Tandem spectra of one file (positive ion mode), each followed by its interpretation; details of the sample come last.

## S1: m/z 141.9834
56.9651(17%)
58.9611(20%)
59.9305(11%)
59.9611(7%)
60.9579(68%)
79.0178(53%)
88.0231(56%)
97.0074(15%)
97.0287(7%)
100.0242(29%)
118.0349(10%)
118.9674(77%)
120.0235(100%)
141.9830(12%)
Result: Small ions: 79.0178 C5H3O+. No formula scored well. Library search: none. It comes off at 3.8 min.

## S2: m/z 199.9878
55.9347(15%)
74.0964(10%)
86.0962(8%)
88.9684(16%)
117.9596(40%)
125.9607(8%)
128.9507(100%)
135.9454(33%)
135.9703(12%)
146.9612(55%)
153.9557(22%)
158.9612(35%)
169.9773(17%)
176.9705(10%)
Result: Likely inorganic or metal-containing ion. It comes off at 3.7 min.

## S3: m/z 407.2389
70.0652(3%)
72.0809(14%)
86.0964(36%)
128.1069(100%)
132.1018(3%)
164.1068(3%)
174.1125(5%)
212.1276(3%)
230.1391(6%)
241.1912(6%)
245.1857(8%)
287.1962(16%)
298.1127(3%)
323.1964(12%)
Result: Formula candidates: C18H35N2O8+, score 0.73. Assuming C18H35N2O8+: assigned ions: 323.1964 C17H27N2O4+, 287.1962 C14H27N2O4+, 245.1857 C12H25N2O3+, 241.1912 C13H25N2O2+, 230.1391 C11H20NO4+, 174.1125 C8H16NO3+, 128.1069 C7H14NO+, 86.0964 C5H12N+, 72.0809 C4H10N+. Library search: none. It comes off at 3.6 min.

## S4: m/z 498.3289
70.0652(58%) [C4H8N+]
72.0808(32%) [C4H10N+]
86.0964(15%) [C5H12N+]
120.0808(3%)
128.1069(8%) [C7H14NO+]
143.1178(8%) [C7H15N2O+]
171.1127(14%) [C8H15N2O2+]
183.1493(2%)
215.1386(7%) [C10H19N2O3+]
223.1070(2%)
229.1544(100%) [C11H21N2O3+]
230.1577(3%)
275.1753(3%)
Result: [M+H]+ of C24H43N5O6; a weak lead is CCC(C)C(N)C(=O)NC(C(=O)N1CCCC1C(=O)NC(C(=O)NC(C)C(=O)O)C(C)C)C(C)C or something close to it. Class: Polypeptides. It comes off at 3.7 min.

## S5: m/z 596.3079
70.0652(68%) [C4H8N+]
86.0964(10%) [C5H12N+]
120.0807(7%) [C8H10N+]
127.0865(80%) [C6H11N2O+]
136.0756(45%) [C8H10NO+]
155.0813(100%) [C7H11N2O2+]
166.0861(7%) [C9H12NO2+]
249.1594(29%) [C14H21N2O2+]
263.1387(88%) [C14H19N2O3+]
264.1422(6%)
277.1543(9%) [C15H21N2O3+]
303.1331(6%) [C16H19N2O4+]
320.1599(29%) [C16H22N3O4+]
443.2282(5%) [C23H31N4O5+]
Result: Best ion formula, uncertain: C31H42N5O7+. Another ion of the same compound would help confirm this. It comes off at 3.7 min.

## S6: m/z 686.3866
70.0652(86%) [C4H8N+]
86.0963(6%) [C5H12N+]
127.0862(6%) [C6H11N2O+]
155.0814(45%) [C7H11N2O2+]
189.1237(9%) [C8H17N2O3+]
212.1027(23%) [C9H14N3O3+]
217.1333(51%) [C13H17N2O+]
230.1128(8%) [C9H16N3O4+]
245.1283(100%) [C14H17N2O2+]
246.1441(10%) [C10H20N3O4+]
297.1924(10%) [C14H25N4O3+]
343.1972(94%) [C15H27N4O5+]
344.1989(13%)
442.2666(6%) [C20H36N5O6+]
Result: Best ion formula, uncertain: C34H52N7O8+. It comes off at 3.6 min.

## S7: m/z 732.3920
70.0652(100%) [C4H8N+]
86.0965(19%) [C5H12N+]
120.0806(36%) [C8H10N+]
141.1021(50%) [C7H13N2O+]
169.0970(54%) [C8H13N2O2+]
209.1641(15%) [C12H21N2O+]
217.1335(33%) [C13H17N2O+]
245.1280(21%) [C14H17N2O2+]
302.1494(23%) [C16H20N3O3+]
320.1229(16%)
360.1546(47%) [C18H22N3O5+]
417.1765(27%)
502.2658(16%)
573.3014(16%) [C28H41N6O7+]
Result: [M+H]+ of C35H53N7O10; a weak lead is CCC(C)C(NC(=O)CNC(=O)C(CC(=O)O)NC(=O)C(Cc1ccccc1)NC(=O)C1CCCN1C(=O)C(C)N)C(=O)NC(CC(C)C)C(=O)O or something close to it. Class: Polypeptides. It comes off at 3.9 min.
Structure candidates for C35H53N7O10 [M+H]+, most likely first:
  CCC(C)C(NC(=O)CNC(=O)C(CC(=O)O)NC(=O)C(Cc1ccccc1)NC(=O)C1CCCN1C(=O)C(C)N)C(=O)NC(CC(C)C)C(=O)O: 0.23
  none of these: 0.77

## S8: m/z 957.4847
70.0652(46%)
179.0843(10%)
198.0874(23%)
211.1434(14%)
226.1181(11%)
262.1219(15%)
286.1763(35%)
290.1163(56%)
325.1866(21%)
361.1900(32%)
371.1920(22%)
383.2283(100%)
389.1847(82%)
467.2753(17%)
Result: Small ions: 70.0652 C4H8N+. Often a marker: 70.0652 (proline immonium); isomers are possible. No formula scored well. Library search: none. It comes off at 3.7 min.

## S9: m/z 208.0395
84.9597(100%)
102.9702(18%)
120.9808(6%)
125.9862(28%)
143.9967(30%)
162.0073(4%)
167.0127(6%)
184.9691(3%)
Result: Reads as calcium adduct ion (CaC7H10N3O2+). It comes off at 3.7 min.

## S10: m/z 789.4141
70.0652(100%) [C4H8N+]
86.0964(39%) [C5H12N+]
120.0807(45%) [C8H10N+]
141.1022(64%) [C7H13N2O+]
169.0971(69%) [C8H13N2O2+]
209.1646(28%) [C12H21N2O+]
217.1334(48%) [C13H17N2O+]
245.1284(35%) [C14H17N2O2+]
286.1396(26%) [C12H20N3O5+]
360.1549(92%) [C18H22N3O5+]
417.1764(55%)
488.2134(23%)
502.2657(35%)
573.3027(52%)
Result: Best ion formula, uncertain: C37H57N8O11+. It comes off at 3.7 min.

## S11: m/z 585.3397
70.0652(37%) [C4H8N+]
86.0964(83%) [C5H12N+]
130.0649(14%) [C9H8N+]
132.0809(6%) [C9H10N+]
141.1021(58%) [C7H13N2O+]
159.0923(4%) [C10H11N2+]
173.0919(100%) [C7H13N2O3+]
183.1499(4%)
187.0864(16%) [C11H11N2O+]
197.9454(3%)
211.1440(9%) [C11H19N2O2+]
272.1754(56%) [C16H22N3O+]
286.1757(11%) [C13H24N3O4+]
300.1704(80%) [C17H22N3O2+]
Result: Best ion formula, uncertain: C30H45N6O6+. It comes off at 3.7 min.

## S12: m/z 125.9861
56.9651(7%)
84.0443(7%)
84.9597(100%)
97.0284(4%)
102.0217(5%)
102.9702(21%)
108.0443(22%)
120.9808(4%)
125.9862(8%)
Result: Reads as calcium adduct ion (CaC3H4NO2+). It comes off at 3.6 min.

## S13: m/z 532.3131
70.0652(89%) [C4H8N+]
72.0808(19%) [C4H10N+]
86.0963(36%) [C5H12N+]
120.0807(9%) [C8H10N+]
127.0865(89%) [C6H11N2O+]
155.0814(100%) [C7H11N2O2+]
185.1647(27%) [C10H21N2O+]
207.0656(4%)
213.1597(13%) [C11H21N2O2+]
263.1385(95%) [C14H19N2O3+]
302.1486(9%)
303.1324(8%)
320.1597(41%) [C16H22N3O4+]
429.2125(5%) [C22H29N4O5+]
Result: C27H42N5O6+; most likely C27H41N5O6 as [M+H]+. No structure assigned. This scan alone may not settle the call. It comes off at 3.7 min.

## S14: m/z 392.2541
70.0652(27%) [C4H8N+]
72.0807(5%) [C4H10N+]
86.0964(100%) [C5H12N+]
120.0807(57%) [C8H10N+]
130.0652(5%) [C9H8N+]
144.0806(2%)
149.0233(5%) [C8H5O3+]
166.0866(8%) [C9H12NO2+]
169.1333(4%) [C9H17N2O+]
197.1279(6%) [C10H17N2O2+]
199.1804(16%) [C11H23N2O+]
229.1539(7%) [C11H21N2O3+]
233.1645(39%) [C14H21N2O+]
245.0922(3%)
Result: [M+H]+ of C21H33N3O4; a weak lead is Leu-Phe-Ile, CCC(C)C(NC(=O)C(Cc1ccccc1)NC(=O)C(N)CC(C)C)C(=O)O or something close to it. It comes off at 3.8 min.
Structure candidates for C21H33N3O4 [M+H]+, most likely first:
  Ile-Phe-Ile, CCC(C)C(N)C(=O)NC(Cc1ccccc1)C(=O)NC(C(=O)O)C(C)CC: 0.09
  Leu-Phe-Ile, CCC(C)C(NC(=O)C(Cc1ccccc1)NC(=O)C(N)CC(C)C)C(=O)O: 0.07
  Leu-Phe-Leu, CC(C)CC(N)C(=O)NC(Cc1ccccc1)C(=O)NC(CC(C)C)C(=O)O: 0.05
  Ile-Phe-Leu, CCC(C)C(N)C(=O)NC(Cc1ccccc1)C(=O)NC(CC(C)C)C(=O)O: 0.03
  none of these: 0.76

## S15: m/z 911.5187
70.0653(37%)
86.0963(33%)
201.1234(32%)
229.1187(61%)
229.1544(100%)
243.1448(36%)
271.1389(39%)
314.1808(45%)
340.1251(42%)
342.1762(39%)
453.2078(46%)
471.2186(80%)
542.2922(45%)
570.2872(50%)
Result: Small ions: 86.0963 C5H12N+, 70.0653 C4H8N+. Often a marker: 86.0963 (leucine or isoleucine immonium), 70.0653 (proline immonium); isomers are possible. No formula scored well. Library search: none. It comes off at 3.9 min.

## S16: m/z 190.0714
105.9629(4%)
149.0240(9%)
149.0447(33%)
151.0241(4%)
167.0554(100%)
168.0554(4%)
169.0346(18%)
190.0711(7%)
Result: Likely siloxane background ion. It comes off at 3.9 min.

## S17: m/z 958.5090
70.0652(19%) [C4H8N+]
86.0964(35%) [C5H12N+]
173.1283(40%) [C8H17N2O2+]
201.1231(47%) [C9H17N2O3+]
203.0660(13%) [C7H11N2O5+]
213.0867(100%) [C9H13N2O4+]
231.1700(17%) [C11H23N2O3+]
241.1907(12%) [C13H25N2O2+]
298.1392(13%) [C13H20N3O5+]
316.1498(19%) [C13H22N3O6+]
326.1703(42%) [C15H24N3O5+]
385.1711(28%)
403.1817(12%)
443.2495(21%)
Result: Best ion formula, uncertain: C42H72N9O16+. It comes off at 3.7 min.

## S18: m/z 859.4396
70.0652(86%) [C4H8N+]
86.0963(50%) [C5H12N+]
173.1283(100%) [C8H17N2O2+]
185.0919(25%) [C8H13N2O3+]
201.1230(95%) [C9H17N2O3+]
203.0659(28%) [C7H11N2O5+]
213.0867(90%) [C9H13N2O4+]
241.1907(26%) [C13H25N2O2+]
298.1397(23%) [C13H20N3O5+]
316.1499(34%) [C13H22N3O6+]
344.1810(86%) [C15H26N3O6+]
367.1605(18%)
385.1711(53%)
403.1816(22%)
Result: C37H63N8O15+; most likely C37H62N8O15 as [M+H]+. No structure assigned. It comes off at 3.6 min.

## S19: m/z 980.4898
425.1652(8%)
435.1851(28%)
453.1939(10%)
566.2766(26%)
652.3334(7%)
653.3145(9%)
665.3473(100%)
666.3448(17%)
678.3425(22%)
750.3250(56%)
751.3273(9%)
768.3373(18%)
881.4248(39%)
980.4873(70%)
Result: Best ion formula, uncertain: C42H71N9NaO16+. It comes off at 3.8 min.

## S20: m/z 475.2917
70.0652(100%) [C4H8N+]
71.0686(2%)
72.0808(7%) [C4H10N+]
86.0964(18%) [C5H12N+]
120.0810(2%)
185.1648(16%) [C10H21N2O+]
213.1594(3%)
263.1388(85%) [C14H19N2O3+]
264.1427(5%)
Result: C25H39N4O5+; most likely C25H38N4O5 as [M+H]+. No structure assigned. This scan alone may not settle the call. It comes off at 3.7 min.
Structure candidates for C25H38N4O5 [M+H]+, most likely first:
  CCC(C)C(NC(=O)C1CCCN1C(=O)C(Cc1ccccc1)NC(=O)C(N)C(C)C)C(=O)O (in silico): 0.11
  CC(C)CC(NC(=O)C1CCCN1C(=O)C(Cc1ccccc1)NC(=O)C(N)C(C)C)C(=O)O (in silico): 0.04
  none of these: 0.85

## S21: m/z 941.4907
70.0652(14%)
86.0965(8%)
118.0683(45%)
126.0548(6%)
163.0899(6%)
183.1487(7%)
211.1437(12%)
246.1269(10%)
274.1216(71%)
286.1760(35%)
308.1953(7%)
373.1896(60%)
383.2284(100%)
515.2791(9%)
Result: Small ions: 126.0548 C6H8NO2+, 86.0965 C5H12N+, 70.0652 C4H8N+. No formula scored well. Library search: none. It comes off at 3.9 min.

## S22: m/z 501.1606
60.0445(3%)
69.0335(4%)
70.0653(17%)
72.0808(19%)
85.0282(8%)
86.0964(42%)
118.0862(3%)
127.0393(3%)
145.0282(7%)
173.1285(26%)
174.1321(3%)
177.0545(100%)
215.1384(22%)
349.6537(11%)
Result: Mass differences fit C12H20O10 to 177.0545. Small ions: 173.1285 C8H17N2O2+, 86.0964 C5H12N+, 85.0282 C4H5O2+, 72.0808 C4H10N+, 70.0653 C4H8N+. Often a marker: 86.0964 (leucine or isoleucine immonium), 70.0653 (proline immonium); isomers are possible. No formula scored well. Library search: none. It comes off at 3.8 min.

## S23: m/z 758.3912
70.0652(26%) [C4H8N+]
86.0964(54%) [C5H12N+]
185.0918(11%) [C8H13N2O3+]
201.1231(6%) [C9H17N2O3+]
203.0659(5%) [C7H11N2O5+]
213.0867(100%) [C9H13N2O4+]
214.0904(3%)
229.1179(8%) [C10H17N2O4+]
231.1701(13%) [C11H23N2O3+]
280.1647(3%)
298.1394(12%) [C13H20N3O5+]
298.1758(10%) [C14H24N3O4+]
326.1704(32%) [C15H24N3O5+]
443.2490(10%)
Result: C33H56N7O13+; most likely C33H55N7O13 as [M+H]+. No structure assigned. It comes off at 3.6 min.

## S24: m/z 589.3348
70.0651(9%) [C4H8N+]
72.0807(2%)
86.0964(100%) [C5H12N+]
130.0651(7%) [C9H8N+]
132.0806(3%)
141.1022(8%) [C7H13N2O+]
143.1180(11%) [C7H15N2O+]
159.0915(44%) [C10H11N2+]
171.1122(12%) [C8H15N2O2+]
239.1748(2%)
284.1971(2%)
288.1331(3%)
289.1183(32%) [C15H17N2O4+]
306.1444(6%) [C15H20N3O4+]
Result: Best ion formula, uncertain: C29H45N6O7+. It comes off at 3.7 min.

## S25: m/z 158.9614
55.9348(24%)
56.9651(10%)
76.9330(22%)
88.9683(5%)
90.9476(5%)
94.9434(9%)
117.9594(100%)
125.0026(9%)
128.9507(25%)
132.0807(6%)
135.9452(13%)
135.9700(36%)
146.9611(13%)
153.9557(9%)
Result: Likely inorganic or metal-containing ion. It comes off at 3.6 min.

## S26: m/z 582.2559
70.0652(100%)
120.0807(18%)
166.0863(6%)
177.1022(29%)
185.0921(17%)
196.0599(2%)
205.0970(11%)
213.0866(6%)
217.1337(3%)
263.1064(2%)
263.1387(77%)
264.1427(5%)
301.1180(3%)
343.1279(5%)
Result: Small ions: 166.0863 C9H12NO2+, 120.0807 C8H10N+, 70.0652 C4H8N+. Often a marker: 120.0807 (phenylalanine immonium), 70.0652 (proline immonium); isomers are possible. No formula scored well. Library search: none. It comes off at 3.7 min.

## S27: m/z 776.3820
70.0652(36%) [C4H8N+]
72.0808(35%) [C4H10N+]
130.0650(52%) [C9H8N+]
142.0612(30%) [C5H8N3O2+]
159.0913(26%) [C10H11N2+]
215.1389(100%) [C10H19N2O3+]
258.1123(54%) [C15H16NO3+]
273.1344(58%) [C14H17N4O2+]
284.1022(22%) [C15H14N3O3+]
297.1339(44%)
301.1290(60%)
315.1446(34%)
343.1396(85%)
400.1979(31%) [C20H26N5O4+]
Result: Best ion formula, uncertain: C36H54N7O12+. It comes off at 3.7 min.

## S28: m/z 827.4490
70.0652(27%) [C4H8N+]
86.0964(86%) [C5H12N+]
132.1018(14%) [C6H14NO2+]
157.1335(23%) [C8H17N2O+]
173.0552(8%) [C6H9N2O4+]
185.1283(31%) [C9H17N2O2+]
201.0869(8%) [C8H13N2O4+]
209.0913(8%) [C10H13N2O3+]
229.1544(100%) [C11H21N2O3+]
245.0761(10%) [C9H13N2O6+]
286.1398(26%) [C12H20N3O5+]
302.0985(11%)
373.1352(13%)
441.1957(6%)
Result: Best ion formula, uncertain: C37H63N8O13+. It comes off at 3.6 min.

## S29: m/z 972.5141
70.0653(28%) [C4H8N+]
86.0965(57%) [C5H12N+]
130.0652(33%) [C9H8N+]
159.0916(51%) [C10H11N2+]
201.1222(32%)
215.1384(62%) [C10H19N2O3+]
228.0976(39%) [C9H14N3O4+]
228.1336(42%) [C10H18N3O3+]
240.1338(29%) [C11H18N3O3+]
246.1078(52%) [C9H16N3O5+]
273.1344(45%) [C14H17N4O2+]
301.1291(100%) [C15H17N4O3+]
400.1995(41%) [C21H22N9+]
642.2862(36%)
Result: Best ion formula, uncertain: C45H70N11O13+. It comes off at 3.8 min.

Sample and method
Organism listed for the study: Mammalia
Instrument: Q Exactive
Extract: 50% methanol
Method: LC-MS/MS, Q Exactive, DDA
Material: in vitro digested food
Project: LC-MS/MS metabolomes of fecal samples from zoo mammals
Keywords: Feces
